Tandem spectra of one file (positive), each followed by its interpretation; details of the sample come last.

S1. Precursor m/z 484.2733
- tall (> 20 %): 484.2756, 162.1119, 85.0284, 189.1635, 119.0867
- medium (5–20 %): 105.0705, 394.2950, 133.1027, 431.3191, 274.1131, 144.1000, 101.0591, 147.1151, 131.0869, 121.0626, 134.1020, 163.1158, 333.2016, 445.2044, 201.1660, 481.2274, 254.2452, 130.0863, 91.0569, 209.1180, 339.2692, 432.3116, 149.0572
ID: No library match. No confident formula. RT = 336 s

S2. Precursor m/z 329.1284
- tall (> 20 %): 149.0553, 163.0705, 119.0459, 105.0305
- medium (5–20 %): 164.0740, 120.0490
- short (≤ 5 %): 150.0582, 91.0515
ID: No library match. Ranked ion formulas (unconfirmed): C13H21N4O4S+ (score 0.12, explains 100%). RT = 382 s

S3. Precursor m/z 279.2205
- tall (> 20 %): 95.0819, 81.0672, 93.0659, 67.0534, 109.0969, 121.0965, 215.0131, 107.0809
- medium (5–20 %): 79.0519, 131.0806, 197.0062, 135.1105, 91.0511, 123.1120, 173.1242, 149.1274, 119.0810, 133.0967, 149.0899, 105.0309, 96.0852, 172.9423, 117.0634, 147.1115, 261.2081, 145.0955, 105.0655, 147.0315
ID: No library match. No confident formula. RT = 394 s

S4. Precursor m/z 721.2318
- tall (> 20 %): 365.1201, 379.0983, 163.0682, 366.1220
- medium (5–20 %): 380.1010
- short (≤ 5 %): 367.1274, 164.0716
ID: Best ion formula, uncertain: C32H42NaO17+. Estimated probability 0.71. RT = 400 s

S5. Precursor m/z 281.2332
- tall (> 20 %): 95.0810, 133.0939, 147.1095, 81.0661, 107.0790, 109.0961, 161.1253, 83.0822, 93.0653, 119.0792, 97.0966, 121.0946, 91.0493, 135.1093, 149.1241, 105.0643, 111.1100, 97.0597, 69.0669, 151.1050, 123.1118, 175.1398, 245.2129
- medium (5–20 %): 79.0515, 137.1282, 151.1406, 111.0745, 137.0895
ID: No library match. No confident formula. Losses from the precursor: 2 H2O to 245.2129. RT = 408 s

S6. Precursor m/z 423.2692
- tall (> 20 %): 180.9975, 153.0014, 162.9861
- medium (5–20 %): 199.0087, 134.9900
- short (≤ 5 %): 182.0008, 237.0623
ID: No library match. Ranked ion formulas (unconfirmed): C23H39N2O3S+ (score 0.15, explains 87%). RT = 450 s

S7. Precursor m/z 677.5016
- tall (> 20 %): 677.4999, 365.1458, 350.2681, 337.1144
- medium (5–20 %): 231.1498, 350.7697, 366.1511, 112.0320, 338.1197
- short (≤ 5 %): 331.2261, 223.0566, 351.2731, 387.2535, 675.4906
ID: Best ion formula, uncertain: C38H70NaO8+. Another ion of the same compound would help confirm this. Some main peaks are unassigned, so the spectrum may be mixed. RT = 471 s

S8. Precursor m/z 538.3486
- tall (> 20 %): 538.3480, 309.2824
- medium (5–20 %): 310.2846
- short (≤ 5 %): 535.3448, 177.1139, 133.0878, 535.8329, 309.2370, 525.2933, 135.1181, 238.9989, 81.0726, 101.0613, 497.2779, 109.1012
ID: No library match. Ranked ion formulas (unconfirmed): C26H53NO8P+ (score 0.13, explains 74%). RT = 498 s

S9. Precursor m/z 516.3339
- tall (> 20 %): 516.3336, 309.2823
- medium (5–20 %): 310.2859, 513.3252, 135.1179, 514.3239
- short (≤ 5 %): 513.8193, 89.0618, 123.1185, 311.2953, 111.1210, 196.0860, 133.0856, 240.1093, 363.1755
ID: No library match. No confident formula. Fragments with one fitting formula: 135.1179 C10H15+, 123.1185 C9H15+, 89.0618 C4H9O2+. RT = 499 s

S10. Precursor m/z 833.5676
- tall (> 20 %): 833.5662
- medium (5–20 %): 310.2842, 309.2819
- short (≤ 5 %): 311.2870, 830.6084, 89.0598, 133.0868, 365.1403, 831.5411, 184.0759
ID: Best ion formula, uncertain: C42H82NaO14+. Another ion of the same compound would help confirm this. Estimated probability 0.57. RT = 505 s

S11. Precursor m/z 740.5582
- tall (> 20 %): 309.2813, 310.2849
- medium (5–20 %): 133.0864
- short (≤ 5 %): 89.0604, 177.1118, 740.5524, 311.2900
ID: C38H78NO12+; most likely C38H74O12 as [M+NH4]+. No structure assigned. A better scan would help confirm this. Estimated probability 0.75. RT = 508 s.
Chance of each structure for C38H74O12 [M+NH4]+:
  0.16 CCCCCCCCC=CCCCCCCCC(=O)OCCOCCOCCOCCOCCOCCOCCOCCOCCOCCO (in silico)
  0.84 not listed

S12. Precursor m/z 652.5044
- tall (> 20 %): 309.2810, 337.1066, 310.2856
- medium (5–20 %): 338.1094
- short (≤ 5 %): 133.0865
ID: [M+NH4]+ of C34H66O10; a weak lead is CCCCCCCCC=CCCCCCCCC(=O)OCCOCCOCCOCCOCCOCCOCCOCCO or something close to it. RT = 512 s

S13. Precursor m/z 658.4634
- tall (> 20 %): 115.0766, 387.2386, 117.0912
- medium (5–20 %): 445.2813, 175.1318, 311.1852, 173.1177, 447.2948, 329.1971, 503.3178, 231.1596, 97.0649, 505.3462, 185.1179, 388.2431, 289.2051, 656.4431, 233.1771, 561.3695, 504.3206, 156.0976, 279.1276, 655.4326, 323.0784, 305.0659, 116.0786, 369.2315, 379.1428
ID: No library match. No confident formula. RT = 536 s

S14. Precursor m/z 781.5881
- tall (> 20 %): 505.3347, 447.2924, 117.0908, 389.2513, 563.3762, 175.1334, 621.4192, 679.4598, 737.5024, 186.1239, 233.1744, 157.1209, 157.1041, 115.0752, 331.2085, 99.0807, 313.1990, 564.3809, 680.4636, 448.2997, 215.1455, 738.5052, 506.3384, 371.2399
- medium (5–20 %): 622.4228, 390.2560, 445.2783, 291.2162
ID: Best ion formula, uncertain: C44H82N2O7P+. Another ion of the same compound would help confirm this. Estimated probability 0.52. RT = 579 s

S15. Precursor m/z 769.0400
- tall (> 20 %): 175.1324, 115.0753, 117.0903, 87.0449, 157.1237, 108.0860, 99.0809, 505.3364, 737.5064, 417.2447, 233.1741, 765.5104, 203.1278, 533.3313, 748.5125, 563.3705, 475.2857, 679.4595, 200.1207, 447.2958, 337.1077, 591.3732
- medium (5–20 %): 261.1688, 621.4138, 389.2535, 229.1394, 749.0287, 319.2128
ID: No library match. No confident formula. Losses from the precursor: HF to 749.0287. Fragments with one fitting formula: 87.0449 C4H7O2+. RT = 584 s

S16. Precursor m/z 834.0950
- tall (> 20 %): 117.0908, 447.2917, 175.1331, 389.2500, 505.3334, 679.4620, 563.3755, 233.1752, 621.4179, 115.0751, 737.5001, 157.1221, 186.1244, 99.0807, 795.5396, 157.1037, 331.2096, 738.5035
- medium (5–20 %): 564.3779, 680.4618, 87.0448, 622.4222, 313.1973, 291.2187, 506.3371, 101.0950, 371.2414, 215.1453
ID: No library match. No confident formula. Fragments with one fitting formula: 87.0448 C4H7O2+. RT = 601 s

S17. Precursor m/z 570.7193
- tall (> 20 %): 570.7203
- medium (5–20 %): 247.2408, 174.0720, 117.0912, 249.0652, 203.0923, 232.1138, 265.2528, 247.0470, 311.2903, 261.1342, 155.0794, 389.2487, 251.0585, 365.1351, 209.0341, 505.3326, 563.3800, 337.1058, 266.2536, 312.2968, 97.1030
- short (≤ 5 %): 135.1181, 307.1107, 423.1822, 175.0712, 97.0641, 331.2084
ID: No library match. No confident formula. Fragments with one fitting formula: 135.1181 C10H15+, 97.1030 C7H13+. RT = 609 s

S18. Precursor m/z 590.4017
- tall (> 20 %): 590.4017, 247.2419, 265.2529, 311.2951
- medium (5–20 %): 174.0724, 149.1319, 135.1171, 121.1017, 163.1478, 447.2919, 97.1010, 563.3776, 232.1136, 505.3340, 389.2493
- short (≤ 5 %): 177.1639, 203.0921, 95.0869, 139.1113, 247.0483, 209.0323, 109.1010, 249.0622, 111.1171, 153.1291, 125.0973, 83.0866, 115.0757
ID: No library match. No confident formula. Fragments with one fitting formula: 111.1171 C8H15+, 97.1010 C7H13+, 95.0869 C7H11+, 83.0866 C6H11+. RT = 616 s

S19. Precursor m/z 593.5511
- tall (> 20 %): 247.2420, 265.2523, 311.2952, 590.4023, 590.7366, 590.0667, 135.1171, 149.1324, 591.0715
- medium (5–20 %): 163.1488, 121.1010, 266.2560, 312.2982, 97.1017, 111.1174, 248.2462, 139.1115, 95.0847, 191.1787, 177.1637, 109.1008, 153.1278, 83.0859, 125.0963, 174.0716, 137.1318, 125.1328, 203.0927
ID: The ion is C38H73O4+. Class: Fatty Acyls. A better scan would help confirm this. Estimated probability 0.97. RT = 618 s

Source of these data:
Sample origin: Homo sapiens
MS platform: maXis
Preparation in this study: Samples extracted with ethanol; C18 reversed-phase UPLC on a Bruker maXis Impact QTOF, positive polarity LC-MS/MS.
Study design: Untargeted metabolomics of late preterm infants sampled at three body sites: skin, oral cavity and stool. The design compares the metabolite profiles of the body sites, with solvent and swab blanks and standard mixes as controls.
Clinical group: healthy late preterm infant
Material: feces
Method: C18 RP-UPLC maXis Impact positive mode
Keywords: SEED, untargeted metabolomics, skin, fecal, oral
